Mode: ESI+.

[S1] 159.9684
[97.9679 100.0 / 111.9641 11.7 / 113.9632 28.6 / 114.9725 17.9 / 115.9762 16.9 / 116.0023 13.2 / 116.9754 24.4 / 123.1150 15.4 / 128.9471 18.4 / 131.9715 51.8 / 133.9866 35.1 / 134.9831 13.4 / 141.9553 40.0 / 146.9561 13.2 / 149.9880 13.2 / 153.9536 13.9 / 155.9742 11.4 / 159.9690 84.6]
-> Reads as inorganic or metal-containing ion. RT = 10.0 min

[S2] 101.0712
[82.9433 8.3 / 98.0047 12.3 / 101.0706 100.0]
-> Ion formula probably C4H9N2O+. This scan alone may not settle the call. RT = 9.9 min

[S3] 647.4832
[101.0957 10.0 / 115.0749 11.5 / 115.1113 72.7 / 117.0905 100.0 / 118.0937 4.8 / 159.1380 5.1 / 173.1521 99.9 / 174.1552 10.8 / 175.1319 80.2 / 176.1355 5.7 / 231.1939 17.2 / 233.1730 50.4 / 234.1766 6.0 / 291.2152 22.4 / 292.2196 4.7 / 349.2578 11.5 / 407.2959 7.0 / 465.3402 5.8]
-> Candidate ion formulas, none certain: C34H67N2O9+ 0.10. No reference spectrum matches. RT = 9.3 min

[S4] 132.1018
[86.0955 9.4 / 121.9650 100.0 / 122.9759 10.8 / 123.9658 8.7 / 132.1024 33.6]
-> Composition C6H14NO2+; not identified further. This scan alone may not settle the call. Some main peaks are unassigned, so the spectrum may be mixed. RT = 9.8 min

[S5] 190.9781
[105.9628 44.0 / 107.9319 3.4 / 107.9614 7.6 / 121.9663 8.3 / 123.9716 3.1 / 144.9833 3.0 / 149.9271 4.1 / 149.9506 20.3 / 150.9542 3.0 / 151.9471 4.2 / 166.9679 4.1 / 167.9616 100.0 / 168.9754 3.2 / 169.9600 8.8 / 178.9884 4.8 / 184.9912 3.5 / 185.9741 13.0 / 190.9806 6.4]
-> Reads as inorganic or metal-containing ion. RT = 10.0 min

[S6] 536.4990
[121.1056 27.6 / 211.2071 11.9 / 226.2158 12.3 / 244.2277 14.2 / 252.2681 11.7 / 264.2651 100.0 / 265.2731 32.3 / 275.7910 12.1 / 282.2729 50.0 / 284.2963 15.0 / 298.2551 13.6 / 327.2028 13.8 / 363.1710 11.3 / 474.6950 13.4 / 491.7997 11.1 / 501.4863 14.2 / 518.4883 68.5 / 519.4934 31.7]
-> Precursor loses H2O to 518.4883. Fragment formulas: 518.4883 C34H64NO2+, 284.2963 C18H38NO+, 244.2277 C14H30NO2+. Ion formula probably C34H66NO3+. Some main peaks are unassigned, so the spectrum may be mixed. RT = 9.5 min

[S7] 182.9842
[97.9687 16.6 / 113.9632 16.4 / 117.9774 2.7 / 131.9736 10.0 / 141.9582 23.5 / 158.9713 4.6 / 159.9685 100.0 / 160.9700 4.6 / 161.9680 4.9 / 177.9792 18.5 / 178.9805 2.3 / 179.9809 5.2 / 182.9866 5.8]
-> Reads as inorganic or metal-containing ion. RT = 10.0 min

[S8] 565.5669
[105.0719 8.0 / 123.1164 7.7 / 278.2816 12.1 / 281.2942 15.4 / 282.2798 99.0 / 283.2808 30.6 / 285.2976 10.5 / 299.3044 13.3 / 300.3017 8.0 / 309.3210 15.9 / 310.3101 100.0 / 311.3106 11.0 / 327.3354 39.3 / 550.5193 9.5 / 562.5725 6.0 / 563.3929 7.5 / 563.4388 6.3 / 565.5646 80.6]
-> Assigned ions: 327.3354 C20H43N2O+, 310.3101 C20H40NO+, 282.2798 C18H36NO+, 281.2942 C18H37N2+. C36H73N2O2+; most likely C36H72N2O2 as [M+H]+. No structure assigned. RT = 9.8 min.
Chance of each structure for C36H72N2O2 [M+H]+: N-[2-(hexadecanoylamino)ethyl]octadecanamide, CCCCCCCCCCCCCCCCCC(=O)NCCNC(=O)CCCCCCCCCCCCCCC 0.21; N-[4-(hexadecanoylamino)butyl]hexadecanamide, CCCCCCCCCCCCCCCC(=O)NCCCCNC(=O)CCCCCCCCCCCCCCC 0.17; other 0.62

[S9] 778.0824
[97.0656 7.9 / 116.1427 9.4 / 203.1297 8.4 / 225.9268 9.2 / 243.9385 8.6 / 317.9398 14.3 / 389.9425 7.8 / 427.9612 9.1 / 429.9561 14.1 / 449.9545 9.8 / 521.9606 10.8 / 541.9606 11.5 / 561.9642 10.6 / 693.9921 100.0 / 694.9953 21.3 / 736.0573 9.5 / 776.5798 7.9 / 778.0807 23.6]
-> Fragments with one fitting formula: 116.1427 C7H18N+, 97.0656 C6H9O+. No formula scored well. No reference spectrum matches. RT = 9.7 min

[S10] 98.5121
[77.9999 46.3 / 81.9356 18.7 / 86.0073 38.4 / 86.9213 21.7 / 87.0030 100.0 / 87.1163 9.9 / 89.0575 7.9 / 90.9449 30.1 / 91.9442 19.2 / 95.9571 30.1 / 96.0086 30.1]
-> No formula scored well. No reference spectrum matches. RT = 10.0 min

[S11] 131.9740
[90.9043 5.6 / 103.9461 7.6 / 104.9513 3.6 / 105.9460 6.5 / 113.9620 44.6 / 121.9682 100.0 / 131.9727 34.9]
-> Reads as inorganic or metal-containing ion. RT = 10.0 min

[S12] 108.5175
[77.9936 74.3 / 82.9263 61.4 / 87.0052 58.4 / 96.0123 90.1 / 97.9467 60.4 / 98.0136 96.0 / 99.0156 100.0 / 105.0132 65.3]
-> Reads as inorganic or metal-containing ion. This scan alone may not settle the call. RT = 10.0 min

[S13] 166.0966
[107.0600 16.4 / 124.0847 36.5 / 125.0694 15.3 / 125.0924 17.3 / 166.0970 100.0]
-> Ion formula probably C8H12N3O+. This scan alone may not settle the call. RT = 9.9 min

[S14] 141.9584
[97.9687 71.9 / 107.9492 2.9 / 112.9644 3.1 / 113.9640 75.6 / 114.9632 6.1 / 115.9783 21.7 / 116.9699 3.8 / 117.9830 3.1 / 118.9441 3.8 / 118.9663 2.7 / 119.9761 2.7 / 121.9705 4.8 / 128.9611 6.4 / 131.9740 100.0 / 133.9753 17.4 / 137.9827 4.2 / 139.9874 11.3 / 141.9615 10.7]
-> Reads as inorganic or metal-containing ion. RT = 10.0 min

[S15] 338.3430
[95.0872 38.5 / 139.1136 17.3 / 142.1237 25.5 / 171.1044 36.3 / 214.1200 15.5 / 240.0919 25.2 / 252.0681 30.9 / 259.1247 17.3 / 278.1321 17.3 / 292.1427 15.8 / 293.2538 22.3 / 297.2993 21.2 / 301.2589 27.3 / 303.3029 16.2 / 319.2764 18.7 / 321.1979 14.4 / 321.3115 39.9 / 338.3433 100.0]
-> Ion formula probably C22H44NO+. This scan alone may not settle the call. RT = 9.6 min

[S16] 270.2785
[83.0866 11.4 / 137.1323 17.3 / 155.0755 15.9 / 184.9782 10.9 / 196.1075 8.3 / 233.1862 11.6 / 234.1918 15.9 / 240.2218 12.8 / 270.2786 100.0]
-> Ion formula probably C17H36NO+. RT = 9.4 min

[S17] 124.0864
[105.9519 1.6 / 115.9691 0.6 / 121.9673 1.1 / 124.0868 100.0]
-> Ion formula probably C6H10N3+. This scan alone may not settle the call. RT = 9.9 min

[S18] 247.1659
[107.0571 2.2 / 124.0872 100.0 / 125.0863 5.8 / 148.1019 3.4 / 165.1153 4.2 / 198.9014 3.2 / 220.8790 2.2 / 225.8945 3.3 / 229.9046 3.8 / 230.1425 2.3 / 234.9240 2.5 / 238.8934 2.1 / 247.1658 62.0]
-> Composition C12H19N6+; not identified further. This scan alone may not settle the call. RT = 10.0 min

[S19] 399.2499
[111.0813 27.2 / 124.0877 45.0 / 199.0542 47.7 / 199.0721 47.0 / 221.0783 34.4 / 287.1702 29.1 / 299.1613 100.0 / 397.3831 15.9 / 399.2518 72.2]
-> Fragment formulas: 299.1613 C12H28O6P+, 199.0721 C6H16O5P+, 111.0813 C7H11O+. [M+H]+ of C18H39O7P; best candidate, uncertain: Tri(butoxyethyl)phosphate, CCCCOCCOP(=O)(OCCOCCCC)OCCOCCCC. RT = 9.3 min.
Chance of each structure for C18H39O7P [M+H]+: Tri(butoxyethyl)phosphate, CCCCOCCOP(=O)(OCCOCCCC)OCCOCCCC 0.62; other 0.38

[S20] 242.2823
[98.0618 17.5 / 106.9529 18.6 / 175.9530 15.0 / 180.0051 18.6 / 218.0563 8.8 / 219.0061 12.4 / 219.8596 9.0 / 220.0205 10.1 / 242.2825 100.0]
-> Ion formula probably C16H36N+. This scan alone may not settle the call. RT = 9.9 min

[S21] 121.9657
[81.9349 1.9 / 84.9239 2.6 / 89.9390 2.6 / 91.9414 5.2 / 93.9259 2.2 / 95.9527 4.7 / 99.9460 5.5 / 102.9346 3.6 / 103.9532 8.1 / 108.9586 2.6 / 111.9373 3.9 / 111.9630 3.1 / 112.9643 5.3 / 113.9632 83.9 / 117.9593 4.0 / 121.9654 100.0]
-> Reads as inorganic or metal-containing ion. RT = 10.0 min

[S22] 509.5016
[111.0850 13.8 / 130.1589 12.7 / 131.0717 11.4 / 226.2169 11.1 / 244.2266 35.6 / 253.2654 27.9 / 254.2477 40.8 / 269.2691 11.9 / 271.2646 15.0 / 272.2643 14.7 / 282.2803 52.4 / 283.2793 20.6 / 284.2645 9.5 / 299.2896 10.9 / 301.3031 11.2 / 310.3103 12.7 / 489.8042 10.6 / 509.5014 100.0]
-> Ion formula probably C32H65N2O2+. This scan alone may not settle the call. RT = 9.8 min

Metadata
Sample origin: Homo sapiens
Mass spectrometer: maXis
Preparation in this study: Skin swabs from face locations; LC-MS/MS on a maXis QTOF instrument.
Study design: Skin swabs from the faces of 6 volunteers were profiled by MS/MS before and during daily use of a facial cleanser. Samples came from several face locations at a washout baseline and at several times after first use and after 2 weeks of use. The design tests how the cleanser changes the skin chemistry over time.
Treatment: Colgate facial cleanser
Time: day 14, 84 hours after use
Material: facial skin swab
Project: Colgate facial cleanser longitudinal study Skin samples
Keywords: Facial cleanser, skin, temporal
MassIVE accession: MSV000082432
